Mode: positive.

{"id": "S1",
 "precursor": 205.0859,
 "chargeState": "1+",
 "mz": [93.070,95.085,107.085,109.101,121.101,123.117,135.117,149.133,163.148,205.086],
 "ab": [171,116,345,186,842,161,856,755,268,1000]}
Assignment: Composition C12H13O3+; not identified further. This scan alone may not settle the call. Elutes at 13.9 min.

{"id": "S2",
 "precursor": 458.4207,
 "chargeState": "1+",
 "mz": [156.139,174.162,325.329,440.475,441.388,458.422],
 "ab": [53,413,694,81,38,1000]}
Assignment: Best ion formula, uncertain: C27H56NO4+. This scan alone may not settle the call. Elutes at 14.6 min.

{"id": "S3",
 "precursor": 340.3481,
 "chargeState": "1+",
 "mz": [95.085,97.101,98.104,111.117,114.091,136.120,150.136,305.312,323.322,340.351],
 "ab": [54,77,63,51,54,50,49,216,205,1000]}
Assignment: Neutral losses: NH3 to 323.322, H2O + NH3 to 305.312. Small ions: 114.091 C6H12NO+, 111.117 C8H15+, 97.101 C7H13+, 95.085 C7H11+. Elutes at 13.7 min.

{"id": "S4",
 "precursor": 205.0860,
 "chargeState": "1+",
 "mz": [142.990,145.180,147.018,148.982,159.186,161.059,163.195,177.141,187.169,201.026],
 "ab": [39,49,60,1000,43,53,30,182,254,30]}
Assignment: Composition C12H13O3+; not identified further. This scan alone may not settle the call. Much of the strong signal is not assigned to this ion. Elutes at 14.1 min.

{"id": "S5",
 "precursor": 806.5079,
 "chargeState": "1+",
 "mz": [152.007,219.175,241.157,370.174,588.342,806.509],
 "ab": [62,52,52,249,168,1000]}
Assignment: Tentatively CC(C)Cc1cc(Cn2c(=O)n(Cc3cc(CC(C)C)c(O)c(C(C)(C)C)c3)c(=O)n(Cc3cc(CC(C)C)c(O)c(C(C)(C)C)c3)c2=O)cc(C(C)(C)C)c1O or a related isomer (C48H69N3O6, [M+Na]+). Estimated probability 0.51. Elutes at 14.4 min.
Chance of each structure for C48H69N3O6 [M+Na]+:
- Irganox 3114, CC(C)(C)c1cc(Cn2c(=O)n(Cc3cc(C(C)(C)C)c(O)c(C(C)(C)C)c3)c(=O)n(Cc3cc(C(C)(C)C)c(O)c(C(C)(C)C)c3)c2=O)cc(C(C)(C)C)c1O, p=30%
- CC(C)Cc1cc(Cn2c(=O)n(Cc3cc(CC(C)C)c(O)c(C(C)(C)C)c3)c(=O)n(Cc3cc(CC(C)C)c(O)c(C(C)(C)C)c3)c2=O)cc(C(C)(C)C)c1O, p=3%
- not listed, p=67%
Fragment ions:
- 806.509 = C48H69N3NaO6+ precursor
- 370.174 = C18H25N3NaO4+
- 241.157 = C15H22NaO+
- 219.175 = C15H23O+
- 152.007 = C3H3N3NaO3+

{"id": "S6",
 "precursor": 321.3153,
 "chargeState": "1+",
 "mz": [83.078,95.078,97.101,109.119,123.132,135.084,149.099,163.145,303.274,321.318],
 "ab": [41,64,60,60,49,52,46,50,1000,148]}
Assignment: Composition C22H41O+; not identified further. This scan alone may not settle the call. Much of the strong signal is not assigned to this ion. Elutes at 14.0 min.

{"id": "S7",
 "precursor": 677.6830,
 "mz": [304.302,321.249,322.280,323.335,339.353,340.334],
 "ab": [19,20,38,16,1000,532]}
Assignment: Composition C44H87N2O2+; not identified further. The selected precursor is its M+2 isotope peak. Elutes at 13.7 min.

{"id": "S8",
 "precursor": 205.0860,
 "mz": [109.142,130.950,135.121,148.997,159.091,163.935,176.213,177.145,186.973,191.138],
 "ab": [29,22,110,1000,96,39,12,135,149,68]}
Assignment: Best ion formula, uncertain: C12H13O3+. Much of the strong signal is not assigned to this ion. Elutes at 14.3 min.

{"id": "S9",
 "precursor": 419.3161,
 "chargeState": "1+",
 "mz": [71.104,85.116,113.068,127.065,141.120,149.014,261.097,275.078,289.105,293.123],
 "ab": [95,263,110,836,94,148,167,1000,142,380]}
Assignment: Composition C26H43O4+; not identified further. This scan alone may not settle the call. Much of the strong signal is not assigned to this ion. Elutes at 13.3 min.

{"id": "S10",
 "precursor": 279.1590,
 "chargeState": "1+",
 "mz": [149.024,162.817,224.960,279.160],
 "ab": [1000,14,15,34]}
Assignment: Ion C16H23O4+, likely [M+H]+ of C16H22O4; structure open. Estimated probability 0.81. Elutes at 14.4 min.
Chance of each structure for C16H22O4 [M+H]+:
- Dibutyl phthalate, CCCCOC(=O)c1ccccc1C(=O)OCCCC, p=30%
- Diisobutyl phthalate, CC(C)COC(=O)c1ccccc1C(=O)OCC(C)C, p=6%
- Octyl hydrogen phthalate, CCCCCCCCOC(=O)c1ccccc1C(=O)O, p=6%
- not listed, p=58%
Fragment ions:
- 279.160 = C16H23O4+ precursor
- 149.024 = C8H5O3+

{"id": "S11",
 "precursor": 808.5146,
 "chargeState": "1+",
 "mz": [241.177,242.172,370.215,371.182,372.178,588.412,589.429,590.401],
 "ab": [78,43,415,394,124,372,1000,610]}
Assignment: Best ion formula, uncertain: C48H69N3NaO6+. The selected precursor is its M+2 isotope peak. Estimated probability 0.72. Elutes at 14.3 min.

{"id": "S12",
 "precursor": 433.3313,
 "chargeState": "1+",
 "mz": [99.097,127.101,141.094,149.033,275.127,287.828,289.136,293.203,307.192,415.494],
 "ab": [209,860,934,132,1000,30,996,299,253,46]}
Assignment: Best ion formula, uncertain: C27H45O4+. This scan alone may not settle the call. Much of the strong signal is not assigned to this ion. Elutes at 14.3 min.

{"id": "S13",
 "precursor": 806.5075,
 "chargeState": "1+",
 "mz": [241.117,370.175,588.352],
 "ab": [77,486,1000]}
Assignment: Ion C48H69N3NaO6+, likely [M+Na]+ of C48H69N3O6; structure open. This scan alone may not settle the call. Estimated probability 0.75. Elutes at 14.2 min.
Chance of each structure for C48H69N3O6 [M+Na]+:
- Irganox 3114, CC(C)(C)c1cc(Cn2c(=O)n(Cc3cc(C(C)(C)C)c(O)c(C(C)(C)C)c3)c(=O)n(Cc3cc(C(C)(C)C)c(O)c(C(C)(C)C)c3)c2=O)cc(C(C)(C)C)c1O, p=30%
- not listed, p=70%
Fragment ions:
- 588.352 = C34H49N2NaO5+•

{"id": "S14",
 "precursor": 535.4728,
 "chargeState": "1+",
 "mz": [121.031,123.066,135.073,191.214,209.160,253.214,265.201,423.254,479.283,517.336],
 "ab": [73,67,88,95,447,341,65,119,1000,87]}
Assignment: Composition C34H63O4+; not identified further. This scan alone may not settle the call. Elutes at 13.3 min.

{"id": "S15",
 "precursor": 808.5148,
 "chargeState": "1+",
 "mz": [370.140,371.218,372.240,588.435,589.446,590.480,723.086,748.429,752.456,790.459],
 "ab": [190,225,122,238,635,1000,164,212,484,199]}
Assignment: Best ion formula, uncertain: C48H69N3NaO6+. The selected precursor is its M+2 isotope peak. Estimated probability 0.55. Elutes at 14.5 min.

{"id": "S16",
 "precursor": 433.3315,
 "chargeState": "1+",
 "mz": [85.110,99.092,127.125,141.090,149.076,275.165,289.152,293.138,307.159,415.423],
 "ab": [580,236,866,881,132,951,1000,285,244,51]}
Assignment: Best ion formula, uncertain: C27H45O4+. This scan alone may not settle the call. Much of the strong signal is not assigned to this ion. Elutes at 14.5 min.

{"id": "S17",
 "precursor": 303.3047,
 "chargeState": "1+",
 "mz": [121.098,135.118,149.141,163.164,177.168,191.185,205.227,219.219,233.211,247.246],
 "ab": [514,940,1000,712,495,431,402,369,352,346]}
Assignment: Composition C22H39+; not identified further. This scan alone may not settle the call. Much of the strong signal is not assigned to this ion. Elutes at 13.7 min.

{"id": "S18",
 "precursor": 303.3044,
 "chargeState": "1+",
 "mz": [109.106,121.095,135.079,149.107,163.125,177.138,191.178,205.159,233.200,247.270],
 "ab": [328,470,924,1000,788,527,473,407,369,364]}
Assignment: Composition C22H39+; not identified further. This scan alone may not settle the call. Much of the strong signal is not assigned to this ion. Elutes at 13.9 min.

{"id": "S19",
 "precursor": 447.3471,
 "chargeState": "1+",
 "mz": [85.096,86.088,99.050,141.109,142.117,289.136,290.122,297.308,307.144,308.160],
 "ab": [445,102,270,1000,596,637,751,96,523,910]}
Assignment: Best ion formula, uncertain: C28H47O4+. This scan alone may not settle the call. Much of the strong signal is not assigned to this ion. Elutes at 14.6 min.

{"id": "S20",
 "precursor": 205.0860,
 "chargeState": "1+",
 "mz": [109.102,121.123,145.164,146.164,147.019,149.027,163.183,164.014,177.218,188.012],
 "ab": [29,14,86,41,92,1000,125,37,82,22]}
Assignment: Best ion formula, uncertain: C12H13O3+. Much of the strong signal is not assigned to this ion. Elutes at 13.4 min.

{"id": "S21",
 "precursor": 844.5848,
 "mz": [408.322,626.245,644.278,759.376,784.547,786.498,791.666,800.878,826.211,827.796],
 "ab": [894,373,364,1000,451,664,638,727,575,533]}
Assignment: Best ion formula, uncertain: C49H83NO8P+. Elutes at 14.4 min.

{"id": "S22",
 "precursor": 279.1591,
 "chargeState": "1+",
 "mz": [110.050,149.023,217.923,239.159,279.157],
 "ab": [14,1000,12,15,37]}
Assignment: Ion C16H23O4+, likely [M+H]+ of C16H22O4; structure open. Estimated probability 0.78. Elutes at 13.5 min.
Chance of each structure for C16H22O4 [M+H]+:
- Dibutyl phthalate, CCCCOC(=O)c1ccccc1C(=O)OCCCC, p=30%
- Diisobutyl phthalate, CC(C)COC(=O)c1ccccc1C(=O)OCC(C)C, p=6%
- Octyl hydrogen phthalate, CCCCCCCCOC(=O)c1ccccc1C(=O)O, p=6%
- not listed, p=58%
Fragment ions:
- 279.157 = C16H23O4+ precursor
- 149.023 = C8H5O3+

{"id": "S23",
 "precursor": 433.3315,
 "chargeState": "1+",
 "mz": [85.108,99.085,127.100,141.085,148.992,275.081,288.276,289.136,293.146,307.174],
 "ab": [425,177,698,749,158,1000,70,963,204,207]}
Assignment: Best ion formula, uncertain: C27H45O4+. This scan alone may not settle the call. Much of the strong signal is not assigned to this ion. Elutes at 14.6 min.

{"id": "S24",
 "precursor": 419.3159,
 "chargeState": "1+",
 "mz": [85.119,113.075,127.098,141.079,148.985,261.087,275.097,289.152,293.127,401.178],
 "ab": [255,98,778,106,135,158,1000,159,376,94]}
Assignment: Composition C26H43O4+; not identified further. This scan alone may not settle the call. Much of the strong signal is not assigned to this ion. Elutes at 13.5 min.

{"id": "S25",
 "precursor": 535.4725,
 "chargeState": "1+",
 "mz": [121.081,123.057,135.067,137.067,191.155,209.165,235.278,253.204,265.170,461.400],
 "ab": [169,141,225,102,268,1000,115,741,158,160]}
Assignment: Composition C34H63O4+; not identified further. This scan alone may not settle the call. Elutes at 13.6 min.

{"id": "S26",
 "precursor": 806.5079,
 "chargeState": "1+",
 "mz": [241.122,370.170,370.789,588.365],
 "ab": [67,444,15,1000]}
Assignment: Ion C48H69N3NaO6+, likely [M+Na]+ of C48H69N3O6; structure open. This scan alone may not settle the call. Estimated probability 0.75. Elutes at 14.4 min.
Chance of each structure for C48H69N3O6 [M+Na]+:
- Irganox 3114, CC(C)(C)c1cc(Cn2c(=O)n(Cc3cc(C(C)(C)C)c(O)c(C(C)(C)C)c3)c(=O)n(Cc3cc(C(C)(C)C)c(O)c(C(C)(C)C)c3)c2=O)cc(C(C)(C)C)c1O, p=30%
- not listed, p=70%
Fragment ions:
- 588.365 = C35H51NNaO5+
- 241.122 = C16H17O2+

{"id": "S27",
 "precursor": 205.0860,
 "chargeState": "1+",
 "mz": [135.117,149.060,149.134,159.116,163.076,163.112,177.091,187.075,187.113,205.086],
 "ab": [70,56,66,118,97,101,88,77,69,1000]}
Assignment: Composition C12H13O3+; not identified further. This scan alone may not settle the call. Elutes at 14.1 min.

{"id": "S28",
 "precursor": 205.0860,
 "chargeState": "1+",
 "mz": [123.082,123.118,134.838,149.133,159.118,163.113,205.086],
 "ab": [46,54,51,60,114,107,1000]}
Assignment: Best ion formula, uncertain: C12H13O3+. This scan alone may not settle the call. Elutes at 13.4 min.

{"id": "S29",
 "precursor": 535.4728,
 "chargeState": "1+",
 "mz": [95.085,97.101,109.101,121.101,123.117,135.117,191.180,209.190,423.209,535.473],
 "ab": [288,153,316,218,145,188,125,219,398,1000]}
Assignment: Composition C34H63O4+; not identified further. Likely class: Glycerolipids. Estimated probability 0.95. Elutes at 13.3 min.
Fragment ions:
- 535.473 = C34H63O4+ precursor
- 209.190 = C14H25O+
- 191.180 = C14H23+
- 135.117 = C10H15+
- 123.117 = C9H15+
- 121.101 = C9H13+
- 109.101 = C8H13+
- 97.101 = C7H13+
- 95.085 = C7H11+

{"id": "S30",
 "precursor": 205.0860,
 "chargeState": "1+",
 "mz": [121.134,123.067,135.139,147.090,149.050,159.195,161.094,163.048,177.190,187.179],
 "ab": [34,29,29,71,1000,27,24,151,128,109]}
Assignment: Best ion formula, uncertain: C12H13O3+. This scan alone may not settle the call. Much of the strong signal is not assigned to this ion. Elutes at 13.5 min.

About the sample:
Mass spectrometer: LTQ Velos ETD
Sample: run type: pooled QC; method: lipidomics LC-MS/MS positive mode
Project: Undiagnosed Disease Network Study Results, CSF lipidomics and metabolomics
